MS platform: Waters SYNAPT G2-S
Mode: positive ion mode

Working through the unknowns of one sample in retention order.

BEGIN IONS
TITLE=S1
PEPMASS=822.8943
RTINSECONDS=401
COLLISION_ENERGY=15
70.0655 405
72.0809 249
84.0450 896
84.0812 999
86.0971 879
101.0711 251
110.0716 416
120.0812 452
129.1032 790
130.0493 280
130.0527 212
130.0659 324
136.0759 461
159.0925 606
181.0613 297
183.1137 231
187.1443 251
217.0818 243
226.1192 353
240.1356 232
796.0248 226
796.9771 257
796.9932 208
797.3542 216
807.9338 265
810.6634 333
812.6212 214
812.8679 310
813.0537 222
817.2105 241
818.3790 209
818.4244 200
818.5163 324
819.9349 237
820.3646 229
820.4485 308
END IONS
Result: Not annotated. The spectrum may be mixed.

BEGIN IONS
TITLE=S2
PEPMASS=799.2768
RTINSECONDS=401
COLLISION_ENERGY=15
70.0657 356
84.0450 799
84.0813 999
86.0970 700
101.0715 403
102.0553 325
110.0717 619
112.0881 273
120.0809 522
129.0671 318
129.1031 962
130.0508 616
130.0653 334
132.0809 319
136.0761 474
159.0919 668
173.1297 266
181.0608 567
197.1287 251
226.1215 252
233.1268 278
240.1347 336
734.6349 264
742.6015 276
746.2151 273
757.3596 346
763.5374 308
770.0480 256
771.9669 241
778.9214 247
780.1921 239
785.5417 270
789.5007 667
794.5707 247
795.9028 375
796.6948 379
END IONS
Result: Unknown. The spectrum may be mixed.

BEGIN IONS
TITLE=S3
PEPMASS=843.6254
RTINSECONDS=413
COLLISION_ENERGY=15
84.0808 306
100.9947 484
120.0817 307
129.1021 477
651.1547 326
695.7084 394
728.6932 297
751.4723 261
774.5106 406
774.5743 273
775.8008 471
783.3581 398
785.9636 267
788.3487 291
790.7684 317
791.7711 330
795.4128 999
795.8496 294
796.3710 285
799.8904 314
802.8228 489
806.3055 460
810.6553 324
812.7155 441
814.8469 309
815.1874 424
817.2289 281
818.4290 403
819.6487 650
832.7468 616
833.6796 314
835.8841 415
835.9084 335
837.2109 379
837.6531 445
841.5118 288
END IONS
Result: Unknown. The spectrum may be mixed.

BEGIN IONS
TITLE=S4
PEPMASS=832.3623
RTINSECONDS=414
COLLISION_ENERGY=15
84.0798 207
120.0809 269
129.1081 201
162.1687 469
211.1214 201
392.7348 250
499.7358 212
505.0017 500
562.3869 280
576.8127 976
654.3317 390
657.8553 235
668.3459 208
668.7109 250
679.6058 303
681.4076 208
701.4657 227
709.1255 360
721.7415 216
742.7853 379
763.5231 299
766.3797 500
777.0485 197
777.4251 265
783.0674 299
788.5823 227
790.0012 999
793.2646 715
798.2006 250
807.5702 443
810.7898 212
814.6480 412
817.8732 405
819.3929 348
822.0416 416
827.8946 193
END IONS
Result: No annotation. The spectrum may be mixed.

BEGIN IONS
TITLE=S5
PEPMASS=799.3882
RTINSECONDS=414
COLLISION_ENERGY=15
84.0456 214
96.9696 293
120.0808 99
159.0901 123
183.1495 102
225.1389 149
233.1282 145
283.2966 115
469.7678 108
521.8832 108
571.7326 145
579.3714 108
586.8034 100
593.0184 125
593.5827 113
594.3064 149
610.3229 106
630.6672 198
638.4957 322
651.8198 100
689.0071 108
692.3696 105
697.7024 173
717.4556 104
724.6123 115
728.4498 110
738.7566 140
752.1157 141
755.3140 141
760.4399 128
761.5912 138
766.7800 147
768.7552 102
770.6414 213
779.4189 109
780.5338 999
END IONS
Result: No confident match or formula. The spectrum may be mixed.

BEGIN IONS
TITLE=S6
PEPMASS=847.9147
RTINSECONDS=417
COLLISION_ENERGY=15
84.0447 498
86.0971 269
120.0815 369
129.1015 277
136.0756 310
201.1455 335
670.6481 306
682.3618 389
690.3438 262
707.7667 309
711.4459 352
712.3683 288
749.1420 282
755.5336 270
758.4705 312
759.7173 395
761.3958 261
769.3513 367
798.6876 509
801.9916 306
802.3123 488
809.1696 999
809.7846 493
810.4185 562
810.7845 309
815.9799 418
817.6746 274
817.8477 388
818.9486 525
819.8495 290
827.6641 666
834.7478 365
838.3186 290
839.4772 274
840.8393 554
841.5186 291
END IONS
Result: No confident match or formula. The spectrum may be mixed.

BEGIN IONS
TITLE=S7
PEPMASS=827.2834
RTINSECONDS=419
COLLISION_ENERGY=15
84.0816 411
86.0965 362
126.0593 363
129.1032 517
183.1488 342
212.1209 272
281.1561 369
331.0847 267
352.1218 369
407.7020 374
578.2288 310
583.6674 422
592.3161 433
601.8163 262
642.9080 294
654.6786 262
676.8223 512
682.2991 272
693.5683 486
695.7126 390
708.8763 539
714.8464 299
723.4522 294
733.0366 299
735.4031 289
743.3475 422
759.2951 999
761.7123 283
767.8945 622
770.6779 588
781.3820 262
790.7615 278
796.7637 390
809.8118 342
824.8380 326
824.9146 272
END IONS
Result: Unassigned. The spectrum may be mixed.

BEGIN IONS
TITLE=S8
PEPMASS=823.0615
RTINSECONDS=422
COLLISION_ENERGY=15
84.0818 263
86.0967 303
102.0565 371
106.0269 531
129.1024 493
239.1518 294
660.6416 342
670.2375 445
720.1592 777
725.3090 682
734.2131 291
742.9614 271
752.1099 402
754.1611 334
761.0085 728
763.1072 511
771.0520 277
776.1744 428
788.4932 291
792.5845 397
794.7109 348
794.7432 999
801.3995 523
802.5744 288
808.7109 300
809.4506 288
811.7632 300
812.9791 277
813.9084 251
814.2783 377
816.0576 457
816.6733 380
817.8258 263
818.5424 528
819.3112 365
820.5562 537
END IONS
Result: Unknown. The spectrum may be mixed.

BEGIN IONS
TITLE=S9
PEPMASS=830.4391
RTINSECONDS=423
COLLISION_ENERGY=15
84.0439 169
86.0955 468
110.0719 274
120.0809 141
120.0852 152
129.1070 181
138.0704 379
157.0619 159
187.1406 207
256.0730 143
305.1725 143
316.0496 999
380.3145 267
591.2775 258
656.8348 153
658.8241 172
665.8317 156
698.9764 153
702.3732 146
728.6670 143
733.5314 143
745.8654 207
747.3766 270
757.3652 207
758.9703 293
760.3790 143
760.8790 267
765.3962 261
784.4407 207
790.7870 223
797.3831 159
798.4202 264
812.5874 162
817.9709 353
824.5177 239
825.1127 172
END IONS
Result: Unknown. The spectrum may be mixed.

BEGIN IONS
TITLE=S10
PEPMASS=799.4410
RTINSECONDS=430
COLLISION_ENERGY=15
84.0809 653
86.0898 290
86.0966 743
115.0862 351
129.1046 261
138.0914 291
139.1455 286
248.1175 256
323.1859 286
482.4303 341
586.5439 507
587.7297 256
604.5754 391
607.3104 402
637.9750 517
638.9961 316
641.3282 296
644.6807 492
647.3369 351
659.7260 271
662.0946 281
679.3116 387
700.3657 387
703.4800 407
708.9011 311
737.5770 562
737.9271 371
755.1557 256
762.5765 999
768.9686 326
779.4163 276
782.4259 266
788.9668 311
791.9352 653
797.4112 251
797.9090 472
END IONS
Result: Not annotated. The spectrum may be mixed.

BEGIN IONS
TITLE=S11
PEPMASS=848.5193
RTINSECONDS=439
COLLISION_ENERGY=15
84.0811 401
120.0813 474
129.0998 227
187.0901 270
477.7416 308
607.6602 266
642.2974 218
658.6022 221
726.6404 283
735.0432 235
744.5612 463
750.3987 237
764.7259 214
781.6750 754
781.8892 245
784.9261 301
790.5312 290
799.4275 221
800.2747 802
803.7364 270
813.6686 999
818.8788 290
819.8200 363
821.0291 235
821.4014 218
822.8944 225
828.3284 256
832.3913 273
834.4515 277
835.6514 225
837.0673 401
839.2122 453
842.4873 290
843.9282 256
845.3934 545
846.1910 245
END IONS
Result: Unknown. The spectrum may be mixed.

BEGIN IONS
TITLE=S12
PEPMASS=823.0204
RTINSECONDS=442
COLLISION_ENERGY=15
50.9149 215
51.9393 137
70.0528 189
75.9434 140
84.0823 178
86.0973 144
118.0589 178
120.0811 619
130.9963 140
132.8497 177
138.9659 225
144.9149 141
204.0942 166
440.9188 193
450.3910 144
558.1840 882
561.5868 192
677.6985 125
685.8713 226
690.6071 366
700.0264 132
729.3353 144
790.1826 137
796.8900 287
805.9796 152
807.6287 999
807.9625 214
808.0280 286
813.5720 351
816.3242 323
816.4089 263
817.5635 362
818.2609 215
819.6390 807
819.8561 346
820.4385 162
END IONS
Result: No annotation. The spectrum may be mixed.

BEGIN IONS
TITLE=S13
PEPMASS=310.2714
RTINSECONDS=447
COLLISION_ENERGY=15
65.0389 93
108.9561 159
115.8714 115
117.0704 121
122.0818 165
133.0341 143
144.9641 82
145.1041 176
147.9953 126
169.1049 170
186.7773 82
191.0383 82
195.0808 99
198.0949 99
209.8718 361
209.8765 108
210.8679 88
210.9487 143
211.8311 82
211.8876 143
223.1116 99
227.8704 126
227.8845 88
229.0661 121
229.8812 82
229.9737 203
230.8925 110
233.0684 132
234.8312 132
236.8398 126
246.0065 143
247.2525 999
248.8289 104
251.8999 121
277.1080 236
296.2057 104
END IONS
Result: Best ion formula, uncertain: C17H37NNaO2+. This ion alone may not settle the call. Much of the strong signal is not assigned to this ion.

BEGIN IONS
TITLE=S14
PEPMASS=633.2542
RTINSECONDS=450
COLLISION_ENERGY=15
51.0518 68
62.8844 65
92.9378 36
136.0768 47 C8H10NO+
138.1106 61
152.9711 31
162.0800 39
205.0965 71 C11H13N2O2+
238.1110 35
240.1245 31
255.1135 133 C15H15N2O2+
271.1447 97 C16H19N2O2+
273.1263 40
283.1096 48 C16H15N2O3+
284.1100 39
285.1216 43
299.1392 999 C17H19N2O3+
300.1429 227
301.1190 66 C16H17N2O4+
302.1215 33
309.1247 39
326.1266 47
327.1336 95 C18H19N2O4+
365.1471 35
400.1630 32
427.1482 108
429.1671 115 C22H25N2O7+
515.2273 45
619.9998 33
633.2537 799 precursor
END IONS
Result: Best ion formula, uncertain: C33H37N4O9+. Confidence 0.66.

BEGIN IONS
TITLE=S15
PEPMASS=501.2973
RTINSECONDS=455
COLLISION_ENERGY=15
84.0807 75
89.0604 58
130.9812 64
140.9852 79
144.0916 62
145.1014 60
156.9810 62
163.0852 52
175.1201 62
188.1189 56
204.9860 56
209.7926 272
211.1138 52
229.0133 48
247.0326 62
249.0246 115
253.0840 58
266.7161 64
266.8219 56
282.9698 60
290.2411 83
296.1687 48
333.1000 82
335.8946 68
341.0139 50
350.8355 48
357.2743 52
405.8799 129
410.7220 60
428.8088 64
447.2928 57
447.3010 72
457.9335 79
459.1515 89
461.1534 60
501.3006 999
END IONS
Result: No confident match or formula. The spectrum may be mixed.

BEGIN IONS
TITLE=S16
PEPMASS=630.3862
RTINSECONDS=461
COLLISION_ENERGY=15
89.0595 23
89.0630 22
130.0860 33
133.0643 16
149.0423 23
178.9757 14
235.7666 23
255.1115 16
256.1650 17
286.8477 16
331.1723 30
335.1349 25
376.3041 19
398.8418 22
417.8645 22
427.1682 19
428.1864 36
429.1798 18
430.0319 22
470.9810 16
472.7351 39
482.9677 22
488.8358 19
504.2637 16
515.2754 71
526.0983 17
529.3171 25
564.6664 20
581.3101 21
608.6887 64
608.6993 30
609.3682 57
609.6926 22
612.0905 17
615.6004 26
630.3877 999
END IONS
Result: Likely multiply charged ion. This ion alone may not settle the call. Confidence 0.90. The spectrum may be mixed.
